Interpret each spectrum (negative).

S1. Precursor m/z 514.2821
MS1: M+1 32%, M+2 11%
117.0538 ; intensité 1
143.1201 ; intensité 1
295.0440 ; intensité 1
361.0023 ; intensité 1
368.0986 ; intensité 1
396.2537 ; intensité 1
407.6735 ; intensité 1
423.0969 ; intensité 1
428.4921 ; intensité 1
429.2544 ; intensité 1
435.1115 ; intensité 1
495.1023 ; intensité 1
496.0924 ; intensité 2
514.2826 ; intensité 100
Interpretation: Tentative composition C26H44NO7S-. This scan alone may not settle the call. tR 10.2 min. Collision energy 15.

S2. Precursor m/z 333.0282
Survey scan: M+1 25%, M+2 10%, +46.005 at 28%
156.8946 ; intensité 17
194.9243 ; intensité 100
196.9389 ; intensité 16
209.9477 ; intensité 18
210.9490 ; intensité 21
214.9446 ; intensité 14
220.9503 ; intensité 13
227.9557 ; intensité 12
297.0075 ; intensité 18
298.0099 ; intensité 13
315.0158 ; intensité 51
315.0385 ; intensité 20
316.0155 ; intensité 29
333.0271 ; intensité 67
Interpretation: Losses from the precursor: 2 H2O to 297.0075. tR 10.3 min. Collision energy 15.

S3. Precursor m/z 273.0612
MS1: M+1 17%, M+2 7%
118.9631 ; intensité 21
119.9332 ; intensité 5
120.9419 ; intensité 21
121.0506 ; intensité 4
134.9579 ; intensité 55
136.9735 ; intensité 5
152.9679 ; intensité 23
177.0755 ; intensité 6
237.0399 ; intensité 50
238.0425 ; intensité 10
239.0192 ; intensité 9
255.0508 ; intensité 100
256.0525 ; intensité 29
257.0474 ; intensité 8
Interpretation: Tentative composition C12H17O3S2-. (p = 0.55). tR 10.3 min. Collision energy 15.
Assigned peaks: 255.0508 C12H15O2S2- (H2O lost); 239.0192 C11H11O2S2- (CH6O lost); 237.0399 C12H13OS2- (2 H2O lost); 152.9679 C3H5O3S2- (C9H12 lost); 136.9735 C3H5O2S2- (C9H12O lost); 134.9579 C3H3O2S2- (C9H14O lost); 120.9419 C2HO2S2- (C10H16O lost); 118.9631 C3H3OS2- (C9H14O2 lost)

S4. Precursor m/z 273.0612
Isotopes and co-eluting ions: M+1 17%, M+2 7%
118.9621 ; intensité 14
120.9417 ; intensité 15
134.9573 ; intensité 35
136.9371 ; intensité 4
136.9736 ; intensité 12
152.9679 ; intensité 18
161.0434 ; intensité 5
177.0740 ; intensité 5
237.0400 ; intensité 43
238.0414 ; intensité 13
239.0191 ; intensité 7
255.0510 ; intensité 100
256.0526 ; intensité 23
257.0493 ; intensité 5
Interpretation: Tentative composition C12H17O3S2-. (p = 0.55). tR 10.3 min. Collision energy 15.
Assigned peaks: 255.0510 C12H15O2S2- (H2O lost); 237.0400 C12H13OS2- (2 H2O lost); 177.0740 C11H13S- (CH4O3S lost); 161.0434 C10H9S- (C2H8O3S lost); 152.9679 C3H5O3S2- (C9H12 lost); 136.9736 C3H5O2S2- (C9H12O lost); 134.9573 C3H3O2S2- (C9H14O lost); 120.9417 C2HO2S2- (C10H16O lost); 118.9621 C3H3OS2- (C9H14O2 lost)

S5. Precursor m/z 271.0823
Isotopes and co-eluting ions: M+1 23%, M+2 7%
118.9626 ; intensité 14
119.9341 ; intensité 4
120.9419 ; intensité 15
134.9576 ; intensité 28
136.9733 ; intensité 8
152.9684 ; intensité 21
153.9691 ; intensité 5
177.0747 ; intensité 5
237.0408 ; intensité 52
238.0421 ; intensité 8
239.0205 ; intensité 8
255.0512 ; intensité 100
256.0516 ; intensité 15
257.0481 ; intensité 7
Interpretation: Tentative formulas, best first: C13H19O2S2- 0.67; C13H11N4O3- 0.20. Top candidate: [M-H]- of C13H20O2S2. Under C13H19O2S2-: peaks explained: 255.0512 C12H15O2S2-, 237.0408 C12H13OS2-, 177.0747 C11H13S-, 136.9733 C3H5O2S2-, 134.9576 C3H3O2S2-, 120.9419 C2HO2S2-, 118.9626 C3H3OS2-. tR 10.3 min. Collision energy 15.

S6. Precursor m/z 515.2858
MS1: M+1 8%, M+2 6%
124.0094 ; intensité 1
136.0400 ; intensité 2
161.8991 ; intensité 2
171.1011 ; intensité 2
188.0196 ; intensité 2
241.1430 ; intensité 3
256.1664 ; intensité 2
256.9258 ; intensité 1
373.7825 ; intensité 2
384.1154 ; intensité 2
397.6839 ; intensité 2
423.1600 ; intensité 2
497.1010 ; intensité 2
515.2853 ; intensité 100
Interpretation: Tentative composition C26H44NO7S-. The selected precursor is its M+1 isotope peak. tR 10.3 min. Collision energy 15.

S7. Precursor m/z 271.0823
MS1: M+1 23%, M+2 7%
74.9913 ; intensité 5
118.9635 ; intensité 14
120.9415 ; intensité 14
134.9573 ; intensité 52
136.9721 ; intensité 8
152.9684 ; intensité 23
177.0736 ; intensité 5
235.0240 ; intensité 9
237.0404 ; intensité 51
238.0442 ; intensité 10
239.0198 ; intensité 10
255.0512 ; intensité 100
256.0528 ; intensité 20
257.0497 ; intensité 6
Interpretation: Tentative formulas, best first: C13H19O2S2- 0.73. Top candidate: [M-H]- of C13H20O2S2. Under C13H19O2S2-: main product ions: 255.0512 C12H15O2S2-, 237.0404 C12H13OS2-, 177.0736 C11H13S-, 134.9573 C3H3O2S2-, 120.9415 C2HO2S2-, 118.9635 C3H3OS2-, 74.9913 C2H3OS-. tR 10.3 min. Collision energy 15.

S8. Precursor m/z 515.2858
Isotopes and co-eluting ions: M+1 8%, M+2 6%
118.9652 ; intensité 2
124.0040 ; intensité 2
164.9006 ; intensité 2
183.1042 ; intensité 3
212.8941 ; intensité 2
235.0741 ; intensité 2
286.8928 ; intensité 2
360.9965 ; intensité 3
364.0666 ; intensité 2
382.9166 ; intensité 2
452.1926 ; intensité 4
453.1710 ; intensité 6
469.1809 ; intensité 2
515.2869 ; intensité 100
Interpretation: Tentative composition C26H44NO7S-. The selected precursor is its M+1 isotope peak. tR 10.3 min. Collision energy 15.

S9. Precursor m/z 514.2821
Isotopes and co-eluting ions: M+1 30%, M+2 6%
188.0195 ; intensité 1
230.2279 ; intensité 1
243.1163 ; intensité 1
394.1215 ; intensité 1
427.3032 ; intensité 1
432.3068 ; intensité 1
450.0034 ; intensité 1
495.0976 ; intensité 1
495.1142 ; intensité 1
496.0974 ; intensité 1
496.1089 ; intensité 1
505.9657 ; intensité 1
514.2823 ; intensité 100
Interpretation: Tentative composition C26H44NO7S-. tR 10.3 min. Collision energy 15.

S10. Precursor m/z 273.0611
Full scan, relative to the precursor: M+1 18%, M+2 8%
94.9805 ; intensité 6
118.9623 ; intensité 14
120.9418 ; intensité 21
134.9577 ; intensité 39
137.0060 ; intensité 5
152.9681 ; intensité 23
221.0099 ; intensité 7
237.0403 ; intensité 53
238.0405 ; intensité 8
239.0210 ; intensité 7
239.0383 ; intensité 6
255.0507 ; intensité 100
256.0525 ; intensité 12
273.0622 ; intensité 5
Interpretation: Tentative composition C12H17O3S2-. (p = 0.55). tR 10.4 min. Collision energy 15.
Assigned peaks: 273.0622 C12H17O3S2- (precursor); 255.0507 C12H15O2S2- (H2O lost); 239.0210 C11H11O2S2- (CH6O lost); 237.0403 C12H13OS2- (2 H2O lost); 221.0099 C11H9OS2- (CH8O2 lost); 152.9681 C3H5O3S2- (C9H12 lost); 137.0060 C7H5OS- (C5H12O2S lost); 134.9577 C3H3O2S2- (C9H14O lost); 120.9418 C2HO2S2- (C10H16O lost); 118.9623 C3H3OS2- (C9H14O2 lost); 94.9805 CH3O3S- (C11H14S lost)

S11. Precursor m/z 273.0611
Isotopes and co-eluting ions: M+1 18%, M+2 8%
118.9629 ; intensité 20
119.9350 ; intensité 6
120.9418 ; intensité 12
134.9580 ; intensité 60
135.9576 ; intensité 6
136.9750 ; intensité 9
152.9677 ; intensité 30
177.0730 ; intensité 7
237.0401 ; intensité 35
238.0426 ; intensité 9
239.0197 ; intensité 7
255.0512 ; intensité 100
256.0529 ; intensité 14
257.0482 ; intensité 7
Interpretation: Tentative composition C12H17O3S2-. (p = 0.55). tR 10.4 min. Collision energy 15.
Assigned peaks: 255.0512 C12H15O2S2- (H2O lost); 239.0197 C11H11O2S2- (CH6O lost); 237.0401 C12H13OS2- (2 H2O lost); 152.9677 C3H5O3S2- (C9H12 lost); 134.9580 C3H3O2S2- (C9H14O lost); 120.9418 C2HO2S2- (C10H16O lost); 118.9629 C3H3OS2- (C9H14O2 lost)

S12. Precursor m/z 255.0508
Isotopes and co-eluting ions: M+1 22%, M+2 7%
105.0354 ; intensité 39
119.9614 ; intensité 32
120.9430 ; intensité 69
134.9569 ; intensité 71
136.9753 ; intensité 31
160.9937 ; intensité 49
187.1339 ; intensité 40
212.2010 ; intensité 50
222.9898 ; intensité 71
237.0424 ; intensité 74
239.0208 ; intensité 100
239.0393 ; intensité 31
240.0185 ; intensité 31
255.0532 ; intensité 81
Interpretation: Losses from the precursor: H2O to 237.0424. tR 10.4 min. Collision energy 15.

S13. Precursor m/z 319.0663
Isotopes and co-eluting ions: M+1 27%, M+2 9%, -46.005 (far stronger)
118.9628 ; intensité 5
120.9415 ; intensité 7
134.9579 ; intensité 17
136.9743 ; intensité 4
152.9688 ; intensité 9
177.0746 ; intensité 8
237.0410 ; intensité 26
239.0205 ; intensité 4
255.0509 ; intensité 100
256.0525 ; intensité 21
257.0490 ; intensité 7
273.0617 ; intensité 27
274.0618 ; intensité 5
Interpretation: Losses from the precursor: CH2O2 to 273.0617, CH2O2 + H2O to 255.0509. Tentative formulas, best first: C13H19O5S2- 0.20. tR 10.4 min. Collision energy 15.

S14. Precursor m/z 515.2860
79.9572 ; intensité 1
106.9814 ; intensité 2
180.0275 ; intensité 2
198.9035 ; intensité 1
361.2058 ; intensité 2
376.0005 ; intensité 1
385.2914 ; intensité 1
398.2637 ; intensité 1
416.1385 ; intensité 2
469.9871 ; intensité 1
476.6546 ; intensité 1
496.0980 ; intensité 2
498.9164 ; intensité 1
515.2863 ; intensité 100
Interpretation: Tentative composition C26H44NO7S-. The selected precursor is its M+1 isotope peak. tR 10.4 min. Collision energy 15.

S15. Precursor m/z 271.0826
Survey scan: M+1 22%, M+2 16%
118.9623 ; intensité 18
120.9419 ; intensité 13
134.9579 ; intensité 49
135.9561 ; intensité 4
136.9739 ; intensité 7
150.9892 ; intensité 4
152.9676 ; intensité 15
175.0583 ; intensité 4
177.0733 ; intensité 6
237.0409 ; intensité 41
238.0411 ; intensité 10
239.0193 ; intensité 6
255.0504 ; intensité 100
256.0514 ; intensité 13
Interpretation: Tentative formulas, best first: C13H19O2S2- 0.49. tR 10.4 min. Collision energy 15.

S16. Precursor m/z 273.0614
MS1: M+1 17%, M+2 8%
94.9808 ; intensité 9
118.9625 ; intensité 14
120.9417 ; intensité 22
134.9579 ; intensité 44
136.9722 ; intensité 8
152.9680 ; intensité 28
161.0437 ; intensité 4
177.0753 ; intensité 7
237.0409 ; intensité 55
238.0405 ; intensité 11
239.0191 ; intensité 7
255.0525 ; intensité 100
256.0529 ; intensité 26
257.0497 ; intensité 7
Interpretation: Tentative composition C12H17O3S2-. (p = 0.55). tR 10.5 min. Collision energy 15.
Assigned peaks: 255.0525 C12H15O2S2- (H2O lost); 237.0409 C12H13OS2- (2 H2O lost); 152.9680 C3H5O3S2- (C9H12 lost); 134.9579 C3H3O2S2- (C9H14O lost); 120.9417 C2HO2S2- (C10H16O lost); 118.9625 C3H3OS2- (C9H14O2 lost); 94.9808 CH3O3S- (C11H14S lost)

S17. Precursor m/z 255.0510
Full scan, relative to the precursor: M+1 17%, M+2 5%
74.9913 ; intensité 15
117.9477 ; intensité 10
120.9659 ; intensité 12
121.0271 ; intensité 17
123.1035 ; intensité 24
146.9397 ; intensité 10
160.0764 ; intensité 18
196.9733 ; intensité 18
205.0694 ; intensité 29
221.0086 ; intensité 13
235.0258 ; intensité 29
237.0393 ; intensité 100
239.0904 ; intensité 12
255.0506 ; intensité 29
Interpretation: Tentative formulas, best first: C11H11O7- 0.80. Top candidate: [M-H]- of C11H12O7. tR 10.5 min. Collision energy 15.

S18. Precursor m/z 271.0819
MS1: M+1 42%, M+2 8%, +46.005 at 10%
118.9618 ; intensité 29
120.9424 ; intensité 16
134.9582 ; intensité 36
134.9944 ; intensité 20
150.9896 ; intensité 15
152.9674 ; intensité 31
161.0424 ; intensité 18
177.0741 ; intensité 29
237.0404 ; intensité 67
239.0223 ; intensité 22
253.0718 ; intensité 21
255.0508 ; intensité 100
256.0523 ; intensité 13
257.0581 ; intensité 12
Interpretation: Losses from the precursor: H2O to 253.0718. tR 10.5 min. Collision energy 15.

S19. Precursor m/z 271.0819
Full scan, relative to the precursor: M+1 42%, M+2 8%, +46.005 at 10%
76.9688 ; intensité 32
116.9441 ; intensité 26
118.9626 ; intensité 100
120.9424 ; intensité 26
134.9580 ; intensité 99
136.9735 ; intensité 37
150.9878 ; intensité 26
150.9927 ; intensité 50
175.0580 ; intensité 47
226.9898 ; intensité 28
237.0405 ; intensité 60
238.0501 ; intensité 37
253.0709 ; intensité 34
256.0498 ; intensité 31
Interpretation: No confident match or formula. tR 10.5 min. Collision energy 15.

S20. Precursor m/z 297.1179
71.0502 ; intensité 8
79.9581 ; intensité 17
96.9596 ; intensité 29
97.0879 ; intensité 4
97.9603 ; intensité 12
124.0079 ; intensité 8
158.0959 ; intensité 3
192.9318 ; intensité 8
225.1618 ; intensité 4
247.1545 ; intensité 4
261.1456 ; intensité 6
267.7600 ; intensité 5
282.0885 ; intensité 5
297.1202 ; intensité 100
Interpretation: No annotation. The spectrum may be mixed. tR 10.5 min. Collision energy 15.

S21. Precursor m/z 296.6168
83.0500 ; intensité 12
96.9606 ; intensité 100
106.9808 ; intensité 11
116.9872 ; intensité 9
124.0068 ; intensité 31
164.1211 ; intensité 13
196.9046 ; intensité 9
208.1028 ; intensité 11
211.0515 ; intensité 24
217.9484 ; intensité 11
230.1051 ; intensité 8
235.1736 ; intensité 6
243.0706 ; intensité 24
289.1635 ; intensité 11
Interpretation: Likely inorganic or metal-containing ion. This scan alone may not settle the call. (p = 0.77). tR 10.5 min. Collision energy 15.

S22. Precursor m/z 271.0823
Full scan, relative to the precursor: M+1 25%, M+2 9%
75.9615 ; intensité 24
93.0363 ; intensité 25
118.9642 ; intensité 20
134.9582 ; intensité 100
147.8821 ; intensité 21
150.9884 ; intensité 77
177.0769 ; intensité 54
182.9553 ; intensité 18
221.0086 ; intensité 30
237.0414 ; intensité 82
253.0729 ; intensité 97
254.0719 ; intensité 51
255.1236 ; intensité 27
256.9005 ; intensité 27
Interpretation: Losses from the precursor: H2O to 253.0729. Tentative formulas, best first: C13H19O2S2- 0.11. tR 10.6 min. Collision energy 15.

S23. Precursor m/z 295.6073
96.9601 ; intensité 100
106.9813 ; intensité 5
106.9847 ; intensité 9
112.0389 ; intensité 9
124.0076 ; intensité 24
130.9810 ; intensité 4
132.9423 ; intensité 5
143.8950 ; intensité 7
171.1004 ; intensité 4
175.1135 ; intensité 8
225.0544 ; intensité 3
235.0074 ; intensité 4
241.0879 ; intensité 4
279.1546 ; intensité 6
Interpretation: Likely multiply charged ion. This ion alone may not settle the call. (p = 0.90) The spectrum may be mixed. tR 10.6 min. Collision energy 15.

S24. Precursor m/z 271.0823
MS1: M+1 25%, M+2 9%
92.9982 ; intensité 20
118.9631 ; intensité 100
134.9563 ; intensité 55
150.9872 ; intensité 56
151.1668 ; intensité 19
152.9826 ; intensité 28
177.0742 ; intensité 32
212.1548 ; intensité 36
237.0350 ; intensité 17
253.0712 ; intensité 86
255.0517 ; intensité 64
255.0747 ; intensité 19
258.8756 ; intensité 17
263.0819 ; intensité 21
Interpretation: Tentative formulas, best first: C13H19O2S2- 0.33. tR 10.6 min. Collision energy 15.

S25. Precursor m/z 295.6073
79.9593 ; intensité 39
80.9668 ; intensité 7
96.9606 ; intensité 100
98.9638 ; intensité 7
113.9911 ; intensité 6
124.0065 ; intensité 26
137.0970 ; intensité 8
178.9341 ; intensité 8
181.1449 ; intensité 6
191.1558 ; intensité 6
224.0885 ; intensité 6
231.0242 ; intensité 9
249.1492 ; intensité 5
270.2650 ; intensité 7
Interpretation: Likely multiply charged ion. This ion alone may not settle the call. (p = 0.90) The spectrum may be mixed. tR 10.6 min. Collision energy 15.

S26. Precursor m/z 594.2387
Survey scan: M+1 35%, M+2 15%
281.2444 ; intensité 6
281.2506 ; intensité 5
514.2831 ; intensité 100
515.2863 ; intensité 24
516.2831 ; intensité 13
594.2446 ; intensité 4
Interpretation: Tentative composition C26H44NO10S2-. Likely class: Steroids and steroid derivatives. (p = 0.66). tR 10.6 min. Collision energy 15.
Assigned peaks: 594.2446 C26H44NO10S2- (precursor); 516.2831 C25H42NO10- (CH2S2 lost); 514.2831 C26H44NO7S- (SO3 lost)
Structure candidates for C26H45NO10S2 [M-H]-, most likely first: 3-Sulfocholyltaurine, CC(CCC(=O)NCCS(=O)(=O)O)C1CCC2C3C(O)CC4CC(OS(=O)(=O)O)CCC4(C)C3CC(O)C12C, p=0.09; CC(CCC(=O)NCCS(=O)(=O)O)C1CCC2C3C(OS(=O)(=O)O)C(O)C4CC(O)CCC4(C)C3CCC12C, p=0.05; CC(CCC(=O)NCCS(=O)(=O)O)C1CCC2C3C(OS(=O)(=O)O)CC4CC(O)CCC4(C)C3CC(O)C12C, p=0.03; something else, p=0.83

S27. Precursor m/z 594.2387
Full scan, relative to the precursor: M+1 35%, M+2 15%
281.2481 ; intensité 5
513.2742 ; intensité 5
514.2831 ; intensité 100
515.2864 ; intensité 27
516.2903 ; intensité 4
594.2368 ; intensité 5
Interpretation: Tentative composition C26H44NO10S2-. Likely class: Steroids and steroid derivatives. (p = 0.66). tR 10.6 min. Collision energy 15.
Assigned peaks: 594.2368 C26H44NO10S2- (precursor); 514.2831 C26H44NO7S- (SO3 lost); 281.2481 C18H33O2-
Structure candidates for C26H45NO10S2 [M-H]-, most likely first: 3-Sulfocholyltaurine, CC(CCC(=O)NCCS(=O)(=O)O)C1CCC2C3C(O)CC4CC(OS(=O)(=O)O)CCC4(C)C3CC(O)C12C, p=0.09; CC(CCC(=O)NCCS(=O)(=O)O)C1CCC2C3C(OS(=O)(=O)O)C(O)C4CC(O)CCC4(C)C3CCC12C, p=0.05; CC(CCC(=O)NCCS(=O)(=O)O)C1CCC2C3C(OS(=O)(=O)O)CC4CC(O)CCC4(C)C3CC(O)C12C, p=0.03; something else, p=0.83

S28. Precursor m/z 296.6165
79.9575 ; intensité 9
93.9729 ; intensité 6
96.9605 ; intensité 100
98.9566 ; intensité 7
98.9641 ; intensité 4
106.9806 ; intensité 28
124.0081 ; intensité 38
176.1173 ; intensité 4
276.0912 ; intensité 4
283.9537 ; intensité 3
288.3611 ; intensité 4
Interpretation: Likely multiply charged ion. This ion alone may not settle the call. (p = 0.90). tR 10.7 min. Collision energy 15.

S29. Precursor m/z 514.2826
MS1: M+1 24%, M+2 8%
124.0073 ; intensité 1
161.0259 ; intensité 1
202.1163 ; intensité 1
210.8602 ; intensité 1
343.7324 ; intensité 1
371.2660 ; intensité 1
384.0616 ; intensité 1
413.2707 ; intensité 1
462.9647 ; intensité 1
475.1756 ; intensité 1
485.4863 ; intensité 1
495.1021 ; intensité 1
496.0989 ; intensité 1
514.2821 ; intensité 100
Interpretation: Tentative composition C26H44NO7S-. tR 10.7 min. Collision energy 15.

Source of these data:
Acquired on: Waters SYNAPT G2-S
